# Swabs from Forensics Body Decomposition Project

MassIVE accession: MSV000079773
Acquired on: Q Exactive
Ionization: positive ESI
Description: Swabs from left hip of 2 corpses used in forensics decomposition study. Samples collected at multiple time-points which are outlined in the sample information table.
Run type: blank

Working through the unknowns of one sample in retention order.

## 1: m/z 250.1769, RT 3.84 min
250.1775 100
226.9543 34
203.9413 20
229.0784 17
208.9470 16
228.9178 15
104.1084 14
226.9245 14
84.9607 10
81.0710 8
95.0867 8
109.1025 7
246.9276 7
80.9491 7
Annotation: Ion formula probably C13H25NNaO2+. This ion alone may not settle the call.

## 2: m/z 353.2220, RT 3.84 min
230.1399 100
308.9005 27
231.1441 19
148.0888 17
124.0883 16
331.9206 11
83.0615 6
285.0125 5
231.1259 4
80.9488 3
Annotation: Reads as magnesium adduct ion (MgC13H35N3O4S+). (p = 0.71)

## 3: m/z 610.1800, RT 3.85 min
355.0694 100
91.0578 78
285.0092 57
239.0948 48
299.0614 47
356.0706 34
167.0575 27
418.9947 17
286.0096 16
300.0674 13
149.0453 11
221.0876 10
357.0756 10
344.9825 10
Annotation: Likely siloxane background ion. (p = 0.95)

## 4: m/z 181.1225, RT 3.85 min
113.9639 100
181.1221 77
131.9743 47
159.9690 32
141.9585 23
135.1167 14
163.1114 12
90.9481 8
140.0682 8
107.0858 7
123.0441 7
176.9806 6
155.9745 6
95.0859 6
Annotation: Ion formula probably C11H17O2+. This spectrum alone may not be enough to confirm it. Some main peaks are unassigned, so the spectrum may be mixed.

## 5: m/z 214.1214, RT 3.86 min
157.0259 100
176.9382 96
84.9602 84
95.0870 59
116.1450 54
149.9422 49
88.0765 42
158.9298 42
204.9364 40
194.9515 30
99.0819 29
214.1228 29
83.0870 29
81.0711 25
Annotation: Ion formula probably C12H17NNaO+. This ion alone may not settle the call.

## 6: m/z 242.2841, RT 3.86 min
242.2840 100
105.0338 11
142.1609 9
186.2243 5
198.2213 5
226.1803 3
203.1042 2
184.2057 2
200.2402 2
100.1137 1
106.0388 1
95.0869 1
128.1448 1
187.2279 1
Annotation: The ion is C16H36N+.

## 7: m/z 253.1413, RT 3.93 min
195.1377 100 C12H19O2+ (H3NaO2 lost)
253.1428 75 C12H22NaO4+ (precursor)
197.1198 36
95.0868 34
213.9251 29
81.0710 29 C6H9+
109.1021 26 C8H13+
87.0449 20 C4H7O2+
123.0565 18
123.1185 14
97.0659 13 C6H9O+
84.9608 13
133.1032 12
107.0865 12 C8H11+
Annotation: Ion formula probably C12H22NaO4+. This spectrum alone may not be enough to confirm it. (p = 0.60)

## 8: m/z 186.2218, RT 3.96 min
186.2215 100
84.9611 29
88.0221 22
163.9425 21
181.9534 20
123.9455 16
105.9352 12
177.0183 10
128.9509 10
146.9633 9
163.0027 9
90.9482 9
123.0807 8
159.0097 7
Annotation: Ion formula probably C12H28N+. This spectrum alone may not be enough to confirm it.

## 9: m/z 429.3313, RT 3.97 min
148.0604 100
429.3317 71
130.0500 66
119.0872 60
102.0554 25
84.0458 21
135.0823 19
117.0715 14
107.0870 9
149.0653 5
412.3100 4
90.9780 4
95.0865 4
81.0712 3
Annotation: By mass alone: 130.0500 C5H8NO3+, 102.0554 C4H8NO2+.

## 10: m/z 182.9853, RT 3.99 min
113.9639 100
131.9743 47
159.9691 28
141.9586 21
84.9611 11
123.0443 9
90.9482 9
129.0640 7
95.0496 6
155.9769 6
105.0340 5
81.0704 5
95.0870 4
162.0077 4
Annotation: Likely inorganic or metal-containing ion. (p = 0.80)

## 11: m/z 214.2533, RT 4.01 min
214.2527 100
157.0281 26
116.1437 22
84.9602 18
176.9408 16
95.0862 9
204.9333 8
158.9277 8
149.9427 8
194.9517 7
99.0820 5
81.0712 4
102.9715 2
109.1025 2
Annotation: Ion formula probably C14H32N+.

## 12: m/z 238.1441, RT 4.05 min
238.1435 100 C13H20NO3+ (precursor)
178.1226 92 C11H16NO+ (C2H4O2 lost)
89.0602 68
95.0871 31
133.0877 30
84.9611 24
216.0567 20
81.0711 18 C6H9+
119.0865 10 C9H11+
109.1022 10 C8H13+
194.1928 10
234.9639 9
83.0866 8 C6H11+
221.1548 8
Annotation: Ion formula probably C13H20NO3+. (p = 0.82)

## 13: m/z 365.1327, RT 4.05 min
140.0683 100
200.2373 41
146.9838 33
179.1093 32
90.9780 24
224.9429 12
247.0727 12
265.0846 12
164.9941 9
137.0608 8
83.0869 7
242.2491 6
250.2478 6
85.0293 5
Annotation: By mass alone: 137.0608 C8H9O2+, 85.0293 C4H5O2+.

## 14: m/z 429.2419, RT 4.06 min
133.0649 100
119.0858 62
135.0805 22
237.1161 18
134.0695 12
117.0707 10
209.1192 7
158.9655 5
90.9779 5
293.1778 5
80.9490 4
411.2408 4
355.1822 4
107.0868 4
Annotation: By mass alone: 119.0858 C9H11+, 117.0707 C9H9+. Formula candidates: C21H37N2O5S+ (76% of fragment height).

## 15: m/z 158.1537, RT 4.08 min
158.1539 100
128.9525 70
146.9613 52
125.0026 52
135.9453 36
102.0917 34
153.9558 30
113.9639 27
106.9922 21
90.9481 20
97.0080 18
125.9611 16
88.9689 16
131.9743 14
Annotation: Ion formula probably C9H20NO+. Some main peaks are unassigned, so the spectrum may be mixed.

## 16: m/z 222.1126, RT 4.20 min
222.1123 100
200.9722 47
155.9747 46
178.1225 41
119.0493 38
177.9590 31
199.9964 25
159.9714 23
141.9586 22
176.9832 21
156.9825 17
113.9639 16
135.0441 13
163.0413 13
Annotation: The ion is C12H16NO3+. Some main peaks are unassigned, so the spectrum may be mixed.

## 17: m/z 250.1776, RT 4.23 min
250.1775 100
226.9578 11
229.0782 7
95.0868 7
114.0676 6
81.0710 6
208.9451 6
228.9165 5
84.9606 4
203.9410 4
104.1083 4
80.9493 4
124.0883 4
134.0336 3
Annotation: The ion is C13H25NNaO2+. This ion alone may not settle the call.

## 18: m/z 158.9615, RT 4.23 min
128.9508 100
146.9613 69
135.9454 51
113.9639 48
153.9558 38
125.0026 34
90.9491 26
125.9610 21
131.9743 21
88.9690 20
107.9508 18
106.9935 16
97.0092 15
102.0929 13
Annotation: Likely inorganic or metal-containing ion. (p = 0.80)

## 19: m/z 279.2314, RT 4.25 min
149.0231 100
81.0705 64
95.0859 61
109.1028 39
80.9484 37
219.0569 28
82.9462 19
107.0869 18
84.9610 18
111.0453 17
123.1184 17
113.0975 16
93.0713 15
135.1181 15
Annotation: By mass alone: 135.1181 C10H15+, 111.0453 C6H7O2+, 95.0859 C7H11+, 81.0705 C6H9+.

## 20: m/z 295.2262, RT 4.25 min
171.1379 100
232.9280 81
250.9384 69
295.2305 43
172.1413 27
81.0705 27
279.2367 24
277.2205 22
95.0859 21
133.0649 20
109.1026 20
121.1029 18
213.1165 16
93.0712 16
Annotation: The ion is C18H31O3+. Some main peaks are unassigned, so the spectrum may be mixed.

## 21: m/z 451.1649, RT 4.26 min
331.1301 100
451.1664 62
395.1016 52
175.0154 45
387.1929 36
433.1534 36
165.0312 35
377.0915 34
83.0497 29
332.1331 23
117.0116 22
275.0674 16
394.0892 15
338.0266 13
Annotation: Losses from the precursor: C4H8 to 395.1016. Formula candidates: C19H33O8P2+ (87% of fragment height); C24H29NaO5P+ (87% of fragment height). Top candidate: [M+H]+ of C19H32O8P2. Assuming C19H33O8P2+: main product ions: 433.1534 C19H31O7P2+, 395.1016 C15H25O8P2+, 377.0915 C15H23O7P2+, 175.0154 C6H8O4P+, 165.0312 C5H10O4P+, 83.0497 C5H7O+.

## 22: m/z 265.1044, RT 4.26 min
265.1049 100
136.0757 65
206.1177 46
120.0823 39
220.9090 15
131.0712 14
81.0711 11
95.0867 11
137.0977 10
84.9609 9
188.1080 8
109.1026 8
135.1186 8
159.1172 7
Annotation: By mass alone: 131.0712 C6H11O3+, 95.0867 C7H11+, 81.0711 C6H9+.

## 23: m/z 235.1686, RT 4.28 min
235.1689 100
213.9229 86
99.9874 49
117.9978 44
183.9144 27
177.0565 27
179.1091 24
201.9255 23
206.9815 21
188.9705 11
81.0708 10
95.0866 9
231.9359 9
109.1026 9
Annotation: By mass alone: 95.0866 C7H11+, 81.0708 C6H9+.

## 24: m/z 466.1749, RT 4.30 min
393.0857 100 C15H23O8P2+ (C4H11N lost)
337.0232 50 C11H15O8P2+
449.1483 23 C19H31O8P2+ (NH3 lost)
394.0893 23
83.0497 9 C5H7O+
338.0262 8
450.1543 6
Annotation: Ion formula probably C19H34NO8P2+. This ion alone may not settle the call. (p = 0.68)

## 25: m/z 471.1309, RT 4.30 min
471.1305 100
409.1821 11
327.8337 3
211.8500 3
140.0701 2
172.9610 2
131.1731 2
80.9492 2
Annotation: Ion formula probably C19H30NaO8P2+. This ion alone may not settle the call.

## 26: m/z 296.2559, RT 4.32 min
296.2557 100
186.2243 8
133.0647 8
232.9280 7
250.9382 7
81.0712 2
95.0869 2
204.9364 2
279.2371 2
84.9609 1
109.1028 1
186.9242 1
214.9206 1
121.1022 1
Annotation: No annotation.

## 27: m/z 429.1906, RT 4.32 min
133.0648 100 C9H9O+
134.0683 12
119.0857 12 C9H11+
105.0714 5
Annotation: Ion formula probably C24H29O7+. (p = 0.88)

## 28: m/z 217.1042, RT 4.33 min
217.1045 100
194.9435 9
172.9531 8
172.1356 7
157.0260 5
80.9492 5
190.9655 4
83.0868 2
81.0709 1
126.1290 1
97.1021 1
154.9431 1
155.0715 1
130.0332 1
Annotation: By mass alone: 81.0709 C6H9+.

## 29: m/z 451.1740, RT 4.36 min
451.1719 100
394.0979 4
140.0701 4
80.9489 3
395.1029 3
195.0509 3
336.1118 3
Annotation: Ion formula probably C24H28NaO7+. This ion alone may not settle the call.
